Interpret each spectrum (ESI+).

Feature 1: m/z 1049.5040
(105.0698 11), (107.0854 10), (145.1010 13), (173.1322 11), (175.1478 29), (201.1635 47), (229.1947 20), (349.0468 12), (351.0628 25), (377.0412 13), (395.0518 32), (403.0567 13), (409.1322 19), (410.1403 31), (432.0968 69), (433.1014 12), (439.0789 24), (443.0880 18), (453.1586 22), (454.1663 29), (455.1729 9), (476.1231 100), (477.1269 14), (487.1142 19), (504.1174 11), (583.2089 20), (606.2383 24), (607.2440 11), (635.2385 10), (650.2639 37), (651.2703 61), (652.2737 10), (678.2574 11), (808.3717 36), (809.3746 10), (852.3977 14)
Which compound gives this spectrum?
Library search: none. No confident formula. By mass alone: 173.1322 C13H17+, 145.1010 C11H13+, 107.0854 C8H11+, 105.0698 C8H9+. Eluted at 535 s.

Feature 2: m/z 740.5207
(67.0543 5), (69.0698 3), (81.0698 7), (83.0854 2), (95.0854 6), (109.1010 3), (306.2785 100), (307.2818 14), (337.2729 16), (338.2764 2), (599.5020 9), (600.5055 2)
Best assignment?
Tentatively LNAPE 18:2/N-18:2, CCCCCC=CCC=CCCCCCCCC(=O)NCCOP(=O)(O)OCC(O)COC(=O)CCCCCCCC=CCC=CCCCCC or a related isomer (C41H74NO8P, [M+H]+). Class: Glycerophospholipids. Eluted at 536 s.
Possible structures for C41H74NO8P [M+H]+ (probability): LNAPE 18:2/N-18:2, CCCCCC=CCC=CCCCCCCCC(=O)NCCOP(=O)(O)OCC(O)COC(=O)CCCCCCCC=CCC=CCCCCC (0.63); something else (0.37)
Peak assignments: 599.5020 C39H67O4+; 337.2729 C21H37O3+; 306.2785 C20H36NO+; 95.0854 C7H11+; 81.0698 C6H9+; 67.0543 C5H7+

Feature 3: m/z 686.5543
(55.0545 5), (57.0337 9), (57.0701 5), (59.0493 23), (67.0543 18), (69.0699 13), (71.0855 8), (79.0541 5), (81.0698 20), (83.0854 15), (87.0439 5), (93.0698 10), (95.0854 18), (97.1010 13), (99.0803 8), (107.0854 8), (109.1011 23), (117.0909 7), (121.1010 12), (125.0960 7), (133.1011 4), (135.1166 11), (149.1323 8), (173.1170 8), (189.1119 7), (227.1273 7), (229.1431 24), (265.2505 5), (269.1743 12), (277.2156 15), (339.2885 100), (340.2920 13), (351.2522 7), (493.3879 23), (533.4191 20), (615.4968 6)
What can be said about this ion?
Ion formula probably C39H76NO8+. Eluted at 537 s.
Peak assignments: 615.4968 C39H67O5+ loss of H9NO3; 351.2522 C21H35O4+; 339.2885 C21H39O3+; 277.2156 C18H29O2+; 269.1743 C15H25O4+; 229.1431 C12H21O4+; 227.1273 C12H19O4+; 189.1119 C9H17O4+; 173.1170 C9H17O3+; 149.1323 C11H17+; 135.1166 C10H15+; 133.1011 C10H13+; 125.0960 C8H13O+; 117.0909 C6H13O2+; 109.1011 C8H13+; 107.0854 C8H11+; 99.0803 C6H11O+; 97.1010 C7H13+; 95.0854 C7H11+; 93.0698 C7H9+; 87.0439 C4H7O2+; 83.0854 C6H11+; 81.0698 C6H9+; 79.0541 C6H7+; 71.0855 C5H11+; 69.0699 C5H9+; 67.0543 C5H7+; 59.0493 C3H7O+; 57.0701 C4H9+; 57.0337 C3H5O+; 55.0545 C4H7+

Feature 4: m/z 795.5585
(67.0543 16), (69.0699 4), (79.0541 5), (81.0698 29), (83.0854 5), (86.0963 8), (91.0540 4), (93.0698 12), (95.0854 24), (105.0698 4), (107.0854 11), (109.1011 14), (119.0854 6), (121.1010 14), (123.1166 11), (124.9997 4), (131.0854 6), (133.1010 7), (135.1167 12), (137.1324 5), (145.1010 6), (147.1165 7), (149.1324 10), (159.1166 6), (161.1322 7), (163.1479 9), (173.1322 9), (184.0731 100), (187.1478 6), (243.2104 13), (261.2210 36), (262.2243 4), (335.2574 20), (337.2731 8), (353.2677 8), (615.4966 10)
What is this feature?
Ion formula probably C42H81N2NaO8P+. This ion alone may not settle the call. Eluted at 539 s.
Peak assignments: 261.2210 C18H29O+; 243.2104 C18H27+; 187.1478 C14H19+; 173.1322 C13H17+; 163.1479 C12H19+; 161.1322 C12H17+; 159.1166 C12H15+; 149.1324 C11H17+; 147.1165 C11H15+; 145.1010 C11H13+; 137.1324 C10H17+; 135.1167 C10H15+; 133.1010 C10H13+; 131.0854 C10H11+; 123.1166 C9H15+; 119.0854 C9H11+; 109.1011 C8H13+; 107.0854 C8H11+; 105.0698 C8H9+; 95.0854 C7H11+; 93.0698 C7H9+; 86.0963 C5H12N+; 83.0854 C6H11+; 81.0698 C6H9+; 79.0541 C6H7+; 69.0699 C5H9+; 67.0543 C5H7+

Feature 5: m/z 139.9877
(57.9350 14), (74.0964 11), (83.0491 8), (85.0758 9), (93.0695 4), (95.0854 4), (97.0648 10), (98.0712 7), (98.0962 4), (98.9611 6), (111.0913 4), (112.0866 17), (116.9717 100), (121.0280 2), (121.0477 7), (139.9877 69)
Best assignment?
Likely inorganic or metal-containing ion. A better scan would help confirm this. Eluted at 541 s.

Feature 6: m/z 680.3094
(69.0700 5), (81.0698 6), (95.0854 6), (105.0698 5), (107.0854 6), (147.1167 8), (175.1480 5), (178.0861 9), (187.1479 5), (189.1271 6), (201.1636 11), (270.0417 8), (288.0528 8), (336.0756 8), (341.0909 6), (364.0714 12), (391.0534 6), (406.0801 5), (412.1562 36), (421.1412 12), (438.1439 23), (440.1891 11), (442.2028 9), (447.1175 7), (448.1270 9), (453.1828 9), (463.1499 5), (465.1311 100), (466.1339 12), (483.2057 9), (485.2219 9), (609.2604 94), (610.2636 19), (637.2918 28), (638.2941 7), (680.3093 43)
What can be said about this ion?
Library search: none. No confident formula. By mass alone: 147.1167 C11H15+, 107.0854 C8H11+, 105.0698 C8H9+, 95.0854 C7H11+, 81.0698 C6H9+, 69.0700 C5H9+. Eluted at 542 s.

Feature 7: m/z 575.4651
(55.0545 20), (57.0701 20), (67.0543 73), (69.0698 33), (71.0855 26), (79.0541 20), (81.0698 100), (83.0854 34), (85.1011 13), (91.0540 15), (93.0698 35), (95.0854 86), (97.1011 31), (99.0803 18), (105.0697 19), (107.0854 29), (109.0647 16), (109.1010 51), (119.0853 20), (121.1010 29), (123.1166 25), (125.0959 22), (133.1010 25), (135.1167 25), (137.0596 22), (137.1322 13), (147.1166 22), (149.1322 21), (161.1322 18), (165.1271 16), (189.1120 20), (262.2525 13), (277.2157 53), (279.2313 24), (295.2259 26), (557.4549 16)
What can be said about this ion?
Ion formula probably C36H63O5+. Eluted at 543 s.
Peak assignments: 557.4549 C36H61O4+ loss of H2O; 295.2259 C18H31O3+; 279.2313 C18H31O2+; 277.2157 C18H29O2+; 189.1120 C9H17O4+; 165.1271 C11H17O+; 161.1322 C12H17+; 149.1322 C11H17+; 147.1166 C11H15+; 137.1322 C10H17+; 137.0596 C8H9O2+; 135.1167 C10H15+; 133.1010 C10H13+; 125.0959 C8H13O+; 123.1166 C9H15+; 119.0853 C9H11+; 109.1010 C8H13+; 109.0647 C7H9O+; 107.0854 C8H11+; 105.0697 C8H9+; 99.0803 C6H11O+; 97.1011 C7H13+; 95.0854 C7H11+; 93.0698 C7H9+; 91.0540 C7H7+; 85.1011 C6H13+; 83.0854 C6H11+; 81.0698 C6H9+; 79.0541 C6H7+; 71.0855 C5H11+; 69.0698 C5H9+; 67.0543 C5H7+; 57.0701 C4H9+; 55.0545 C4H7+

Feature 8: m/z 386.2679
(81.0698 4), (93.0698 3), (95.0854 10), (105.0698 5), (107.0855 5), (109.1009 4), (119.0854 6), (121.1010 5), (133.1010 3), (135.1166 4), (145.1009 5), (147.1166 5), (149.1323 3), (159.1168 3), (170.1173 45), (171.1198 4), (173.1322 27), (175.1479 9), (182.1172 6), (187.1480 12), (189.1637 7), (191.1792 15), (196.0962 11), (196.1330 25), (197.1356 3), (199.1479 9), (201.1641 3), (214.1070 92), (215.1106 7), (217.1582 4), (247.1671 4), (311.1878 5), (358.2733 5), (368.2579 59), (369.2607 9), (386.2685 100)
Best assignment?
Ion C24H36NO3+, likely [M+H]+ of C24H35NO3; structure open. Eluted at 546 s.
Peak assignments: 386.2685 precursor; 368.2579 C24H34NO2+ loss of H2O; 358.2733 C23H36NO2+ loss of CO; 199.1479 C15H19+; 196.1330 C11H18NO2+; 196.0962 C10H14NO3+; 191.1792 C14H23+; 189.1637 C14H21+; 187.1480 C14H19+; 182.1172 C10H16NO2+; 175.1479 C13H19+; 173.1322 C13H17+; 170.1173 C9H16NO2+; 147.1166 C11H15+; 145.1009 C11H13+; 135.1166 C10H15+; 119.0854 C9H11+; 109.1009 C8H13+; 107.0855 C8H11+; 105.0698 C8H9+; 95.0854 C7H11+; 81.0698 C6H9+

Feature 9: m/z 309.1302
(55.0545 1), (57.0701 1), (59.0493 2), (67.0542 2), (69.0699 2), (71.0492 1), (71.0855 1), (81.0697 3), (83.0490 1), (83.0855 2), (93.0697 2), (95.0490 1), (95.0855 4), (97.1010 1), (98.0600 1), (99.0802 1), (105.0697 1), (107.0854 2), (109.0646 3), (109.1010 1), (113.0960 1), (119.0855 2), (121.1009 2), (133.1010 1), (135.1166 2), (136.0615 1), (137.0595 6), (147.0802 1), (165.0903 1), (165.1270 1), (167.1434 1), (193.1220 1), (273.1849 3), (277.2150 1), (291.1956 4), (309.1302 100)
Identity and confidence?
Ion formula probably C14H22NaO6+. Eluted at 546 s.
Peak assignments: 309.1302 precursor; 193.1220 C12H17O2+; 167.1434 C11H19O+; 165.1270 C11H17O+; 165.0903 C10H13O2+; 147.0802 C10H11O+; 137.0595 C8H9O2+; 135.1166 C10H15+; 133.1010 C10H13+; 119.0855 C9H11+; 113.0960 C7H13O+; 109.1010 C8H13+; 109.0646 C7H9O+; 107.0854 C8H11+; 105.0697 C8H9+; 99.0802 C6H11O+; 97.1010 C7H13+; 95.0855 C7H11+; 95.0490 C6H7O+; 93.0697 C7H9+; 83.0855 C6H11+; 83.0490 C5H7O+; 81.0697 C6H9+; 71.0855 C5H11+; 71.0492 C4H7O+; 69.0699 C5H9+; 67.0542 C5H7+; 59.0493 C3H7O+; 57.0701 C4H9+; 55.0545 C4H7+

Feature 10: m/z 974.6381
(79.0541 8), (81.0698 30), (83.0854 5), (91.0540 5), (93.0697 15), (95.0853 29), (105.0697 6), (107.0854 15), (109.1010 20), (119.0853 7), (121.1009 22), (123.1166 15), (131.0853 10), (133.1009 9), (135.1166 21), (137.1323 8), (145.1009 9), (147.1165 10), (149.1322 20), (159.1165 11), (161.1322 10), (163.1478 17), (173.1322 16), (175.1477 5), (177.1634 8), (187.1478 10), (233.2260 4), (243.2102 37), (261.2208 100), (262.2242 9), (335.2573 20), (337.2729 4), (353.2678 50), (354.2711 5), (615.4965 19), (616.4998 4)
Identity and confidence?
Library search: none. No confident formula. By mass alone: 173.1322 C13H17+, 163.1478 C12H19+, 161.1322 C12H17+, 159.1165 C12H15+, 149.1322 C11H17+, 147.1165 C11H15+, 145.1009 C11H13+, 137.1323 C10H17+, 135.1166 C10H15+, 133.1009 C10H13+, 131.0853 C10H11+, 123.1166 C9H15+, 119.0853 C9H11+, 109.1010 C8H13+, 107.0854 C8H11+, 105.0697 C8H9+, 95.0853 C7H11+, 93.0697 C7H9+, 91.0540 C7H7+, 81.0698 C6H9+, 79.0541 C6H7+. Eluted at 547 s.

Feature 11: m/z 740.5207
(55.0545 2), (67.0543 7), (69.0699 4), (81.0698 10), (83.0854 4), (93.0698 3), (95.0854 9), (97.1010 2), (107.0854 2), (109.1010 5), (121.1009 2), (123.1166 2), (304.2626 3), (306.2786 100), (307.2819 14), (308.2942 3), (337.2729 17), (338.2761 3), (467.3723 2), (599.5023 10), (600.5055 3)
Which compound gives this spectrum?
Tentatively LNAPE 18:2/N-18:2, CCCCCC=CCC=CCCCCCCCC(=O)NCCOP(=O)(O)OCC(O)COC(=O)CCCCCCCC=CCC=CCCCCC or a related isomer (C41H74NO8P, [M+H]+). Class: Glycerophospholipids. Eluted at 548 s.
Possible structures for C41H74NO8P [M+H]+ (probability): LNAPE 18:2/N-18:2, CCCCCC=CCC=CCCCCCCCC(=O)NCCOP(=O)(O)OCC(O)COC(=O)CCCCCCCC=CCC=CCCCCC (0.62); something else (0.38)
Peak assignments: 599.5023 C39H67O4+; 337.2729 C21H37O3+; 306.2786 C20H36NO+; 109.1010 C8H13+; 95.0854 C7H11+; 81.0698 C6H9+; 69.0699 C5H9+; 67.0543 C5H7+

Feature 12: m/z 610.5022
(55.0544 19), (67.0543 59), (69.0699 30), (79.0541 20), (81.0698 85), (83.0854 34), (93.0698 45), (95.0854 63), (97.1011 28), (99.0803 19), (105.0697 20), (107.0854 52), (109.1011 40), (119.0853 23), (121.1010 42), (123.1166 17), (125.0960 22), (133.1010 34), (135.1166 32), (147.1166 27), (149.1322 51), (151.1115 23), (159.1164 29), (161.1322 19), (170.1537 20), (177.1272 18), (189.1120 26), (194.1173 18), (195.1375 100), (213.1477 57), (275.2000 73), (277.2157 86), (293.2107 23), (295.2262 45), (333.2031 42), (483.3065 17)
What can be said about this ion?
Ion C36H68NO6+, likely [M+NH4]+ of C36H64O6; structure open. A better scan would help confirm this. Eluted at 549 s.
Peak assignments: 295.2262 C18H31O3+; 293.2107 C18H29O3+; 277.2157 C18H29O2+; 275.2000 C18H27O2+; 213.1477 C12H21O3+; 195.1375 C12H19O2+; 194.1173 C11H16NO2+; 189.1120 C9H17O4+; 177.1272 C12H17O+; 170.1537 C10H20NO+; 161.1322 C12H17+; 159.1164 C12H15+; 151.1115 C10H15O+; 149.1322 C11H17+; 147.1166 C11H15+; 135.1166 C10H15+; 133.1010 C10H13+; 125.0960 C8H13O+; 123.1166 C9H15+; 119.0853 C9H11+; 109.1011 C8H13+; 107.0854 C8H11+; 105.0697 C8H9+; 99.0803 C6H11O+; 97.1011 C7H13+; 95.0854 C7H11+; 93.0698 C7H9+; 83.0854 C6H11+; 81.0698 C6H9+; 79.0541 C6H7+; 69.0699 C5H9+; 67.0543 C5H7+; 55.0544 C4H7+

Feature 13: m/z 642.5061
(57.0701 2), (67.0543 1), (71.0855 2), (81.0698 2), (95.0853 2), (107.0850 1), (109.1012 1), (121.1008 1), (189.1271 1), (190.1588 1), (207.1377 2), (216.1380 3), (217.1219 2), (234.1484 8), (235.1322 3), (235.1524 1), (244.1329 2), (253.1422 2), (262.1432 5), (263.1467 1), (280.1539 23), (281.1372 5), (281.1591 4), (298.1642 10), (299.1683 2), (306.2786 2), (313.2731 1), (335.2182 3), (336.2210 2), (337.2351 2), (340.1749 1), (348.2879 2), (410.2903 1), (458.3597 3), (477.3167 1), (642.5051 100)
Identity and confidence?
Ion formula probably C38H69NNaO5+. This ion alone may not settle the call. Eluted at 549 s.
Peak assignments: 642.5051 precursor; 458.3597 C27H49NNaO3+; 410.2903 C23H40NO5+; 348.2879 C20H39NNaO2+; 337.2351 C18H34NaO4+; 335.2182 C18H32NaO4+; 313.2731 C19H37O3+; 306.2786 C20H36NO+; 298.1642 C15H24NO5+; 281.1372 C15H21O5+; 280.1539 C15H22NO4+; 262.1432 C15H20NO3+; 253.1422 C14H21O4+; 244.1329 C15H18NO2+; 235.1322 C14H19O3+; 234.1484 C14H20NO2+; 217.1219 C14H17O2+; 216.1380 C14H18NO+; 207.1377 C13H19O2+; 190.1588 C13H20N+; 189.1271 C13H17O+; 109.1012 C8H13+; 107.0850 C8H11+; 95.0853 C7H11+; 81.0698 C6H9+; 71.0855 C5H11+; 67.0543 C5H7+; 57.0701 C4H9+

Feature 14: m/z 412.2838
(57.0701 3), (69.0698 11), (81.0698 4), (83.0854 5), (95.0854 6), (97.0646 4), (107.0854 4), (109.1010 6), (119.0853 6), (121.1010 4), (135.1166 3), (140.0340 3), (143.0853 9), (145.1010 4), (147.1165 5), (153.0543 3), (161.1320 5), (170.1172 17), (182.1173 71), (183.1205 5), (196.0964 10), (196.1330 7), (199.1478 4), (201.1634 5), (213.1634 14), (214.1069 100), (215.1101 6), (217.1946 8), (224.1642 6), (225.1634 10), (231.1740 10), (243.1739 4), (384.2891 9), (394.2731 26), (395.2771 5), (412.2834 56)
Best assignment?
The ion is C26H38NO3+. Class: Prenol lipids. Eluted at 551 s.
Peak assignments: 412.2834 precursor; 394.2731 C26H36NO2+ loss of H2O; 384.2891 C25H38NO2+ loss of CO; 231.1740 C16H23O+; 225.1634 C17H21+; 224.1642 C13H22NO2+; 217.1946 C16H25+; 213.1634 C16H21+; 201.1634 C15H21+; 196.1330 C11H18NO2+; 196.0964 C10H14NO3+; 182.1173 C10H16NO2+; 170.1172 C9H16NO2+; 161.1320 C12H17+; 147.1165 C11H15+; 143.0853 C11H11+; 119.0853 C9H11+; 109.1010 C8H13+; 107.0854 C8H11+; 97.0646 C6H9O+; 95.0854 C7H11+; 83.0854 C6H11+; 69.0698 C5H9+

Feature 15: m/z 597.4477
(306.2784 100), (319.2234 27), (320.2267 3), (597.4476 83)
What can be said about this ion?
Ion formula probably C36H62NaO5+. Eluted at 555 s.

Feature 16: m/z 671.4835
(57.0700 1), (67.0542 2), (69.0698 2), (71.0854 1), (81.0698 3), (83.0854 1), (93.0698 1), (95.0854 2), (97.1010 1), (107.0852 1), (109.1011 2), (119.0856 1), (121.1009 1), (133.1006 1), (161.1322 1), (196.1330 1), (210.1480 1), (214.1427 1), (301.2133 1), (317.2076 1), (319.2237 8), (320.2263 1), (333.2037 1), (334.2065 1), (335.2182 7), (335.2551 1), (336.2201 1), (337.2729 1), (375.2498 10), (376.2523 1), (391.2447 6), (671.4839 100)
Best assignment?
Ion formula probably C39H68NaO7+. Eluted at 555 s.
Peak assignments: 671.4839 precursor; 391.2447 C21H36NaO5+; 375.2498 C21H36NaO4+; 337.2729 C21H37O3+; 335.2551 C19H36NaO3+; 335.2182 C18H32NaO4+; 333.2037 C18H30NaO4+; 319.2237 C18H32NaO3+; 317.2076 C18H30NaO3+; 301.2133 C18H30NaO2+; 161.1322 C12H17+; 133.1006 C10H13+; 119.0856 C9H11+; 109.1011 C8H13+; 107.0852 C8H11+; 97.1010 C7H13+; 95.0854 C7H11+; 93.0698 C7H9+; 83.0854 C6H11+; 81.0698 C6H9+; 71.0854 C5H11+; 69.0698 C5H9+; 67.0542 C5H7+; 57.0700 C4H9+

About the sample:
Source: Alternaria
Acquired on: Q Exactive
Study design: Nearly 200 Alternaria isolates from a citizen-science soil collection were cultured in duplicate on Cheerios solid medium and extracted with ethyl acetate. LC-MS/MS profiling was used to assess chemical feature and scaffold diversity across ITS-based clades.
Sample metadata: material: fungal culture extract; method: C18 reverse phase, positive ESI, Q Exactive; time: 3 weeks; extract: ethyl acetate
Project: Chemical and Genetic Fungal Diversity
Tags: LCMS, ALTERNARIA
Accession: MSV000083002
